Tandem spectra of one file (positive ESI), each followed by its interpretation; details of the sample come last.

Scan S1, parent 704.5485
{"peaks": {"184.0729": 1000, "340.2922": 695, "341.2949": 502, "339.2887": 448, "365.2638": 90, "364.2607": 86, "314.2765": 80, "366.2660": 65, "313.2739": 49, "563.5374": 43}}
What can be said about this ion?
Tentatively the lipid PE O-34:2 (C39H76NO7P, [M+H]+). The selected precursor is its M+2 isotope peak. Observed at 58.9 min.

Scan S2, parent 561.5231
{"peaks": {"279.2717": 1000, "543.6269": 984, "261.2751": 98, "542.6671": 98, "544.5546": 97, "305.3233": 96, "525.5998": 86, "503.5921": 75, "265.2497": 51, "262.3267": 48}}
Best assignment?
Best ion formula, uncertain: C37H69O3+. A better scan would help confirm this. Some main peaks are unassigned, so the spectrum may be mixed. Observed at 59.0 min.

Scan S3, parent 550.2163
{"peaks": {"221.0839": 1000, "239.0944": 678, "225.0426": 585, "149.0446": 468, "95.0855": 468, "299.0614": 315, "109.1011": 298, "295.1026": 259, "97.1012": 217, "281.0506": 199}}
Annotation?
By mass alone: 97.1012 C7H13+, 95.0855 C7H11+. Observed at 59.5 min.

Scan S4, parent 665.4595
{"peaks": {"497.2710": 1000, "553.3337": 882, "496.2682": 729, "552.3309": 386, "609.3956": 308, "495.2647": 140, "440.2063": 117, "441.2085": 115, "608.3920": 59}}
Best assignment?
Best ion formula, uncertain: C42H64O4P+. The selected precursor is its M+2 isotope peak. Observed at 59.6 min.

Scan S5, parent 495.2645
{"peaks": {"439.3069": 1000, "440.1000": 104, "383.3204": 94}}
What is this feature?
Composition C30H40O4P+; not identified further. A better scan would help confirm this. Some main peaks are unassigned, so the spectrum may be mixed. Observed at 59.7 min.

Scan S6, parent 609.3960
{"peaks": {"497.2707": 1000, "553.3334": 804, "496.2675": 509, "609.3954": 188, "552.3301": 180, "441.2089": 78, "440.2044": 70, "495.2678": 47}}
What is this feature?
Best ion formula, uncertain: C38H56O4P+. The selected precursor is its M+2 isotope peak. Observed at 59.8 min.

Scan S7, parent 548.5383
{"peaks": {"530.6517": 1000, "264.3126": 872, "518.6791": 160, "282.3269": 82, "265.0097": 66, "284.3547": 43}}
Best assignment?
Composition C36H70NO2+; not identified further. A better scan would help confirm this. Some main peaks are unassigned, so the spectrum may be mixed. Observed at 59.8 min.

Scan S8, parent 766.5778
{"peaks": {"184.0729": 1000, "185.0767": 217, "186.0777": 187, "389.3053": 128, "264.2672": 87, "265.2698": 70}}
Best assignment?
Best ion formula, uncertain: C44H81NO7P+. Observed at 59.9 min.
Peaks:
  184.0729 C5H15NO4P+
  264.2672 C18H34N+
  389.3053 C25H41O3+

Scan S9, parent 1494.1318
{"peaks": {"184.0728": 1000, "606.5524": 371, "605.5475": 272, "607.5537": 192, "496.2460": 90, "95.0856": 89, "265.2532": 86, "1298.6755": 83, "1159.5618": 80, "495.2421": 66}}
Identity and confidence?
By mass alone: 95.0856 C7H11+. Observed at 60.0 min.

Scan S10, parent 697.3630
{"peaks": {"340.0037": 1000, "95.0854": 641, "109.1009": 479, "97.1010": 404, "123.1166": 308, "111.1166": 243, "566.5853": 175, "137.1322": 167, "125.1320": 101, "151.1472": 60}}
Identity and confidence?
By mass alone: 125.1320 C9H17+, 111.1166 C8H15+, 97.1010 C7H13+. Observed at 60.2 min.

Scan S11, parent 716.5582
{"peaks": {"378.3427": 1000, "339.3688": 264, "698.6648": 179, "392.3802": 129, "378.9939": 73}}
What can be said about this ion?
Composition C40H79NO7P+; not identified further. Likely class: Glycerophospholipids. A better scan would help confirm this. Observed at 60.3 min.

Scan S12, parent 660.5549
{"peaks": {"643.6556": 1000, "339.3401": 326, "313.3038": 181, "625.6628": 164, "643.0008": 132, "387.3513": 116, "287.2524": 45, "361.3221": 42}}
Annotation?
Composition C41H74NO5+; not identified further. A better scan would help confirm this. Some main peaks are unassigned, so the spectrum may be mixed. Observed at 60.4 min.

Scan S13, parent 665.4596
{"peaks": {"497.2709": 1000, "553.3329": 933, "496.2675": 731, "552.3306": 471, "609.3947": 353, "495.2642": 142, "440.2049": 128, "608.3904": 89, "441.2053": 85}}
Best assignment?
Best ion formula, uncertain: C42H64O4P+. The selected precursor is its M+2 isotope peak. Observed at 60.6 min.

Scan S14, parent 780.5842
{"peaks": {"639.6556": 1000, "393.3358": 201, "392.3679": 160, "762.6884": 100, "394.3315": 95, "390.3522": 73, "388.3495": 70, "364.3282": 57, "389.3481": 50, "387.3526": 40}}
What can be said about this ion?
Best ion formula, uncertain: C45H83NO7P+. A better scan would help confirm this. Some main peaks are unassigned, so the spectrum may be mixed. Observed at 60.7 min.

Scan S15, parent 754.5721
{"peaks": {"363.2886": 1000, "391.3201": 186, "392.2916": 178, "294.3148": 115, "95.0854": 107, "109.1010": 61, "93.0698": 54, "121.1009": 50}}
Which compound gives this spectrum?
Best ion formula, uncertain: C43H81NO7P+. This spectrum alone may not be enough to confirm it. Observed at 60.8 min.
Peaks:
  93.0698 C7H9+
  95.0854 C7H11+
  109.1010 C8H13+
  121.1009 C9H13+
  294.3148 C20H40N+
  363.2886 C23H39O3+
  391.3201 C25H43O3+

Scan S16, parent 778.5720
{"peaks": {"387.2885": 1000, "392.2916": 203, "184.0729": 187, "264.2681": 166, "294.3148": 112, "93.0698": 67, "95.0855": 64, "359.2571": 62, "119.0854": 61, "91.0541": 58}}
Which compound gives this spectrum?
Composition C45H81NO7P+; not identified further. Likely class: Glycerophospholipids. A better scan would help confirm this. Observed at 60.8 min.
Peaks:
  91.0541 C7H7+
  93.0698 C7H9+
  95.0855 C7H11+
  119.0854 C9H11+
  184.0729 C5H15NO4P+
  264.2681 C18H34N+
  294.3148 C20H40N+
  359.2571 C23H35O3+
  387.2885 C25H39O3+

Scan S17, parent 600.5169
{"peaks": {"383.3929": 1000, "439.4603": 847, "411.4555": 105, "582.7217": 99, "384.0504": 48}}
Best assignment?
Composition C35H70NO6+; not identified further. A better scan would help confirm this. Some main peaks are unassigned, so the spectrum may be mixed. Observed at 60.9 min.

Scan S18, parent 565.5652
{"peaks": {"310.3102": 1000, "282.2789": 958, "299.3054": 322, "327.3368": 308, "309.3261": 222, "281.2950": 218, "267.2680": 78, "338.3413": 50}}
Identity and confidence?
Tentatively N-[2-(hexadecanoylamino)ethyl]octadecanamide, CCCCCCCCCCCCCCCCCC(=O)NCCNC(=O)CCCCCCCCCCCCCCC or a related isomer (C36H72N2O2, [M+H]+). Likely class: Fatty Acyls. Observed at 61.0 min.
Peaks:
  267.2680 C18H35O+
  281.2950 C18H37N2+
  282.2789 C18H36NO+
  299.3054 C18H39N2O+
  309.3261 C20H41N2+
  310.3102 C20H40NO+
  327.3368 C20H43N2O+
  338.3413 C22H44NO+
Chance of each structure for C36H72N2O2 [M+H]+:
  N-[2-(hexadecanoylamino)ethyl]octadecanamide, CCCCCCCCCCCCCCCCCC(=O)NCCNC(=O)CCCCCCCCCCCCCCC: 0.43
  not listed: 0.57

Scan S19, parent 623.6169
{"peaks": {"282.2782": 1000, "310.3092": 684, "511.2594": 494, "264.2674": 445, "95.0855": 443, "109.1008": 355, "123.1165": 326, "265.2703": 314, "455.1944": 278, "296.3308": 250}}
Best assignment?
Likely inorganic or metal-containing ion. A better scan would help confirm this. Observed at 61.1 min.

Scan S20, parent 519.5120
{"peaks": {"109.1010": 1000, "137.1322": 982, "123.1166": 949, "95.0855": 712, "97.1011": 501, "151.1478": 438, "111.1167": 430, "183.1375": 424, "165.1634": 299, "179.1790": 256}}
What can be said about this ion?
Likely formula C35H66O2 ([M+H]+, ion C35H67O2+). Observed at 61.2 min.
Peaks:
  95.0855 C7H11+
  97.1011 C7H13+
  109.1010 C8H13+
  111.1167 C8H15+
  123.1166 C9H15+
  137.1322 C10H17+
  151.1478 C11H19+
  165.1634 C12H21+
  179.1790 C13H23+
  183.1375 C11H19O2+
Chance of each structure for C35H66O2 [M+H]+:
  CCCCCCCCCCCCCCCCCCCCCCCCCCCCCCC1=CC(C)OC1=O (in silico): 0.12
  not listed: 0.88

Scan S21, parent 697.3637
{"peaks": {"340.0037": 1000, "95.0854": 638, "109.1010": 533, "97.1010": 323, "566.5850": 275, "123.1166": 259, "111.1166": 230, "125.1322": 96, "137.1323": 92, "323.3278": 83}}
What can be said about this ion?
By mass alone: 125.1322 C9H17+, 111.1166 C8H15+, 97.1010 C7H13+. Observed at 61.3 min.

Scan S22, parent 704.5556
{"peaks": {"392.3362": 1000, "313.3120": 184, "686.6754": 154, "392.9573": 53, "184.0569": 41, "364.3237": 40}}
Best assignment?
Best ion formula, uncertain: C39H79NO7P+. Observed at 61.3 min.

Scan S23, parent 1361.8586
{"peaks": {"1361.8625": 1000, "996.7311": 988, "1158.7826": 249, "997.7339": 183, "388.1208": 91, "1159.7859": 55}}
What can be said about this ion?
Likely formula C68H126N2O23 ([M+Na]+, ion C68H126N2NaO23+). Observed at 61.5 min.
Peaks:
  1158.7826 C60H113NNaO18+
  1361.8625 C68H126N2NaO23+ precursor
Chance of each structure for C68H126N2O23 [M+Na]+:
  Gb4Cer d18:1/24:0, CCCCCCCCCCCCCC=CC(O)C(COC1OC(CO)C(OC2OC(CO)C(OC3OC(CO)C(O)C(OC4OC(CO)C(O)C(O)C4NC(C)=O)C3O)C(O)C2O)C(O)C1O)NC(=O)CCCCCCCCCCCCCCCCCCCCCCC: 0.12
  not listed: 0.88

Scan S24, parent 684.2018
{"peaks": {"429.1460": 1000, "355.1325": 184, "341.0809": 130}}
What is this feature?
Likely siloxane background ion. A better scan would help confirm this. Observed at 61.5 min.

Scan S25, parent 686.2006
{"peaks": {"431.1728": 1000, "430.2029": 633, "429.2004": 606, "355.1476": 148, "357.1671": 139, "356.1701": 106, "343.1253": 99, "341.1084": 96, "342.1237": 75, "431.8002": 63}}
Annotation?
Likely siloxane background ion. A better scan would help confirm this. Observed at 61.5 min.

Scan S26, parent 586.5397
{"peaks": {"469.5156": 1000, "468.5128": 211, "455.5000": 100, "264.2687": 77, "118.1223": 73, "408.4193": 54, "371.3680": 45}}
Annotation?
Best ion formula, uncertain: C35H72NO5+. A better scan would help confirm this. Observed at 61.7 min.

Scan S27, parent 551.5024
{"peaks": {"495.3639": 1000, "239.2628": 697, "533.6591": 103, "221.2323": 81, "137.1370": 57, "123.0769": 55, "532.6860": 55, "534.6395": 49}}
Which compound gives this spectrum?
Composition C35H67O4+; not identified further. A better scan would help confirm this. Observed at 61.7 min.

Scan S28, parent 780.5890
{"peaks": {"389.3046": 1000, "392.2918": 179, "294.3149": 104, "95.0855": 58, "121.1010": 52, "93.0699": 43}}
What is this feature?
Composition C45H83NO7P+; not identified further. Likely class: Glycerophospholipids. A better scan would help confirm this. Observed at 61.7 min.
Peaks:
  93.0699 C7H9+
  95.0855 C7H11+
  121.1010 C9H13+
  294.3149 C20H40N+
  389.3046 C25H41O3+

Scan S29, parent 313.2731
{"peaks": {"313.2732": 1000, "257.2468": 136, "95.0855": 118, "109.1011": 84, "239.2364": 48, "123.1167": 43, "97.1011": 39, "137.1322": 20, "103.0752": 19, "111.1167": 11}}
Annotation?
Likely the lipid MG 16:0 (C19H38O4, [M+H-H2O]+). Observed at 61.7 min.
Peaks:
  95.0855 C7H11+
  97.1011 C7H13+
  103.0752 C5H11O2+
  109.1011 C8H13+
  111.1167 C8H15+
  123.1167 C9H15+
  137.1322 C10H17+
  239.2364 C16H31O+
  257.2468 C16H33O2+
  313.2732 C19H37O3+ precursor

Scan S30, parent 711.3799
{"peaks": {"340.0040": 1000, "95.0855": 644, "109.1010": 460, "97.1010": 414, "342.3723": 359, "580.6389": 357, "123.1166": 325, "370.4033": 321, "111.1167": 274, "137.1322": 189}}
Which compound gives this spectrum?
By mass alone: 111.1167 C8H15+, 97.1010 C7H13+. Observed at 61.8 min.

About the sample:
Sample origin: Homo sapiens
MS platform: LTQ Orbitrap Velos
Study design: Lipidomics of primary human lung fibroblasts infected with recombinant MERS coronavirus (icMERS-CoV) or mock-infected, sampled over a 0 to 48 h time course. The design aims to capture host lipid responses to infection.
This injection: method: lipidomics LC-MS/MS, HSST3 column, positive mode; treatment: mock infection (control); time: 24 h; material: primary lung fibroblasts
Project: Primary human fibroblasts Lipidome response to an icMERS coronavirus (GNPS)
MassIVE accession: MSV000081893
